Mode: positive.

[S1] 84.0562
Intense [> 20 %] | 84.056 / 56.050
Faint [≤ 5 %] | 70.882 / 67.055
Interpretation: The ion is C3H6N3+. Possibly formed in the source. Retention 8.2 min.

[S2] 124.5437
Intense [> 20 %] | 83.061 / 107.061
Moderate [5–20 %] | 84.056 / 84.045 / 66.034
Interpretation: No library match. Formula: undetermined. Retention 8.2 min.

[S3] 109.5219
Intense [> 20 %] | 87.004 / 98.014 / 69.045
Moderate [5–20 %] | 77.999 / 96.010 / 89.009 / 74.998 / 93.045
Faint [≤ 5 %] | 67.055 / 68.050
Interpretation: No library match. Formula: undetermined. Retention 8.3 min.

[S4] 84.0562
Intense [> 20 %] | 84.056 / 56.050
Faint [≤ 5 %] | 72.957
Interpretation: Best ion formula, uncertain: C3H6N3+. A better scan would help confirm this. Retention 8.4 min.

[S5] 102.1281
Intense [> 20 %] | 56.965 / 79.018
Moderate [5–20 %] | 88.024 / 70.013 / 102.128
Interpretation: Best ion formula, uncertain: C6H16N+. The call may need more than this one scan. Much of the strong signal is not assigned to this ion. Retention 8.2 min.

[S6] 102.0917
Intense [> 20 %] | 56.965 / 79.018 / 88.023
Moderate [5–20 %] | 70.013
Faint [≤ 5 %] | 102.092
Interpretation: Best ion formula, uncertain: C5H12NO+. This ion alone may not settle the call. Much of the strong signal is not assigned to this ion. Retention 8.2 min.

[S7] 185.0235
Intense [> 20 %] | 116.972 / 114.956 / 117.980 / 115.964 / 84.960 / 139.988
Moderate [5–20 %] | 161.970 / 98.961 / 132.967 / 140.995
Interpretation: Likely inorganic or metal-containing ion. Retention 8.2 min.

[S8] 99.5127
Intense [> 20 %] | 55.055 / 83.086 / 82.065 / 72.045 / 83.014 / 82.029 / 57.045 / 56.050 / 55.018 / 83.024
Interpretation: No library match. Formula: undetermined. Retention 8.3 min.

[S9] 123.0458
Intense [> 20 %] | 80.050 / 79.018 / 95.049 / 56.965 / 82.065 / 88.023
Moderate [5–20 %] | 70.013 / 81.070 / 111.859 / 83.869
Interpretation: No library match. Formula: undetermined. Small ions: 95.049 C6H7O+, 79.018 C5H3O+. Retention 8.2 min.

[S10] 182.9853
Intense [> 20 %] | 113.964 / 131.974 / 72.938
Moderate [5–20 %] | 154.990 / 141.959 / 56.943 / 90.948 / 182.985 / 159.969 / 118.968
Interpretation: Likely inorganic or metal-containing ion. Retention 8.2 min.

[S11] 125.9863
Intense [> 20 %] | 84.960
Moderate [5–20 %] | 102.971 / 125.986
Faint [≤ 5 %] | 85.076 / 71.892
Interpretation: Likely inorganic or metal-containing ion. A better scan would help confirm this. Retention 8.3 min.

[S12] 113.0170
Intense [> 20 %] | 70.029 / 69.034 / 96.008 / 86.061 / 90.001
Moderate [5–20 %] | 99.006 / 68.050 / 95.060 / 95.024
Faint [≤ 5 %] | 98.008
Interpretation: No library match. Formula: undetermined. Retention 8.3 min.

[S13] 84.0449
Intense [> 20 %] | 84.045 [C4H6NO+ precursor] / 56.050 [C3H6N+ (CO lost)]
Faint [≤ 5 %] | 71.908
Interpretation: Ion C4H6NO+, likely [M+H]+ of C4H5NO; structure open. A better scan would help confirm this. Retention 8.3 min.

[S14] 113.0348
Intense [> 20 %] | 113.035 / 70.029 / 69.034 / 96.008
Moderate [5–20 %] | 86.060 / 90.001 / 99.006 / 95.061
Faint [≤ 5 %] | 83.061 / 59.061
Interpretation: [M+H]+ of C4H4N2O2; best candidate, uncertain: Uracil, O=c1cc[nH]c(=O)[nH]1. Retention 8.3 min.

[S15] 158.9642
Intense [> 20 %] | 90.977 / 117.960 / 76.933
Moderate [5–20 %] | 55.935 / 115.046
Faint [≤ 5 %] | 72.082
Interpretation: Likely inorganic or metal-containing ion. Retention 8.2 min.

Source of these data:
Mass spectrometer: Q Exactive Plus
Sample: setting: city: Wilmington; extract: methanol/dichloromethane/ethyl acetate/acetonitrile 1:1:1:1; state: NC; method: C18 reverse phase, positive mode, Q Exactive Plus; material: backyard soil
Study: Universtiy of Oklahoma USA soils 2019
Accession: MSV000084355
